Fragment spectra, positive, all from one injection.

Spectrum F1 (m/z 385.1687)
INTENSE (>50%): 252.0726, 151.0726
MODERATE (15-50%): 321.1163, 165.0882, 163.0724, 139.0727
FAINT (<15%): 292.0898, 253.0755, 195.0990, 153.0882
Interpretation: No confident match or formula. RT 0.6 min.

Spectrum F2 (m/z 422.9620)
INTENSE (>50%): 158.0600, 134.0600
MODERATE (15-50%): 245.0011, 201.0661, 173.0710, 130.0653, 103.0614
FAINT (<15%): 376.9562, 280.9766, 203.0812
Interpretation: Mass differences fit CH2O2 to 376.9562. By mass alone: 130.0653 C9H8N+. RT 1.1 min.

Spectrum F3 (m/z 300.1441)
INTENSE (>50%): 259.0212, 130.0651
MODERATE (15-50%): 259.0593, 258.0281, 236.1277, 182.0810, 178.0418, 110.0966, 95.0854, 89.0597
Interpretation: Ion formula probably C14H22NO6+. Confidence 0.75. RT 1.5 min.
Peak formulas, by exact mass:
  236.1277: C13H18NO3+
  182.0810: C9H12NO3+
  130.0651: C9H8N+
  110.0966: C7H12N+
  95.0854: C7H11+
  89.0597: C4H9O2+

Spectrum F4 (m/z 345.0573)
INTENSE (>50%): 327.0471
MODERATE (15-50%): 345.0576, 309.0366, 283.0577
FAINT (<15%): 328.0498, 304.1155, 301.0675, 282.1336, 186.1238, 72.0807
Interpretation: Likely formula C15H14O8 ([M+Na]+, ion C15H14NaO8+). Confidence 0.86. RT 2.2 min.
Peak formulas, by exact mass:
  345.0576: C15H14NaO8+ (precursor)
  327.0471: C15H12NaO7+
  301.0675: C14H14NaO6+
  283.0577: C14H12NaO5+

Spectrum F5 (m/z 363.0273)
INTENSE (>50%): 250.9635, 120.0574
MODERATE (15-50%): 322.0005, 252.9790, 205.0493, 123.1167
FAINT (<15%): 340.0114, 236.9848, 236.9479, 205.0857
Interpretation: Probably not a sample metabolite as such: iron adduct ion, FeC14H15N2O6+. Confidence 0.57. RT 2.2 min.

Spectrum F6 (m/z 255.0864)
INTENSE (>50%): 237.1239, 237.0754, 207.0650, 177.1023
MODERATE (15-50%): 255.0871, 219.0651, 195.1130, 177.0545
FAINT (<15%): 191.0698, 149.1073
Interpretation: Ion formula probably C12H15O6+. Confidence 0.83. RT 2.5 min.
Peak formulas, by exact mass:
  255.0871: C12H15O6+ (precursor)
  237.0754: C12H13O5+
  219.0651: C12H11O4+
  207.0650: C11H11O4+
  191.0698: C11H11O3+
  177.0545: C10H9O3+

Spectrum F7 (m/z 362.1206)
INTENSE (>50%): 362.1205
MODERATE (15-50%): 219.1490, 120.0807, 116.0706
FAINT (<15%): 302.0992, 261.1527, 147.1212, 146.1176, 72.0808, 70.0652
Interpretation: Likely formula C16H21NO7 ([M+Na]+, ion C16H21NNaO7+). This ion alone may not settle the call. Confidence 0.83. RT 2.6 min.
Peak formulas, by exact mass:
  362.1205: C16H21NNaO7+ (precursor)
  302.0992: C14H17NNaO5+
  146.1176: C7H16NO2+
  120.0807: C8H10N+
  116.0706: C5H10NO2+
  72.0808: C4H10N+
  70.0652: C4H8N+

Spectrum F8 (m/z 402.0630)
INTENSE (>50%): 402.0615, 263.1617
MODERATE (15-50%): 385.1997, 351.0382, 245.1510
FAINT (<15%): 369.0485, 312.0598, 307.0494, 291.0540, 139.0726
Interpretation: No annotation. RT 2.9 min.

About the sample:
Sample origin: Alternaria
Instrument: Q Exactive
Preparation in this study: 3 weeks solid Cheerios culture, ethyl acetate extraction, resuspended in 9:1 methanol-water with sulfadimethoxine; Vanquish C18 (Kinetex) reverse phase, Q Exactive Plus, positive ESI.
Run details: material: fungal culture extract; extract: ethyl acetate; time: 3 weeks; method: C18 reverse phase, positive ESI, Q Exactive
Title: Chemical and Genetic Fungal Diversity
Keywords: LCMS, ALTERNARIA
MassIVE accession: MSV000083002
